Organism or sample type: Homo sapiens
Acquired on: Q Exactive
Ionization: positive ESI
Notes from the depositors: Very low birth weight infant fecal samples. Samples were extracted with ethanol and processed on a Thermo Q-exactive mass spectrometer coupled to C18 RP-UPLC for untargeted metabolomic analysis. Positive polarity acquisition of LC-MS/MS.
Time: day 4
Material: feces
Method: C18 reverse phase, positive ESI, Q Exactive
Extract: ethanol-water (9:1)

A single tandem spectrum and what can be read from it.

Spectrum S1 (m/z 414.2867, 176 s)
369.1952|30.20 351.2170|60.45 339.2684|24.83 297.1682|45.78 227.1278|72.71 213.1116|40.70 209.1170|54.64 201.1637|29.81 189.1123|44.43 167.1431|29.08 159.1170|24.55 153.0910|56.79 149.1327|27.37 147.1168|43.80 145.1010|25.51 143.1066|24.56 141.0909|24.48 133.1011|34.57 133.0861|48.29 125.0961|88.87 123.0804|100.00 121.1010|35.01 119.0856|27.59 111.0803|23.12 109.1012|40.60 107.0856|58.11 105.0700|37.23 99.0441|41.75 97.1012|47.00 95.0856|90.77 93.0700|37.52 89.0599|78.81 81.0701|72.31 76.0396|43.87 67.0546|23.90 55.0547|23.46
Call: Ion formula probably C22H40NO6+. A better scan would help confirm this. Confidence 0.84.
Assigned peaks: 55.0547 C4H7+; 67.0546 C5H7+; 81.0701 C6H9+; 93.0700 C7H9+; 95.0856 C7H11+; 97.1012 C7H13+; 99.0441 C5H7O2+; 105.0700 C8H9+; 107.0856 C8H11+; 109.1012 C8H13+; 111.0803 C7H11O+; 119.0856 C9H11+; 121.1010 C9H13+; 123.0804 C8H11O+; 125.0961 C8H13O+; 133.1011 C10H13+; 141.0909 C8H13O2+; 143.1066 C8H15O2+; 145.1010 C11H13+; 147.1168 C11H15+; 149.1327 C11H17+; 153.0910 C9H13O2+; 159.1170 C12H15+; 167.1431 C11H19O+; 189.1123 C9H17O4+; 201.1637 C15H21+; 209.1170 C12H17O3+; 213.1116 C11H17O4+; 227.1278 C12H19O4+ (loss of C10H21NO2); 297.1682 C16H25O5+ (loss of C6H15NO); 351.2170 C20H31O5+ (loss of C2H9NO)
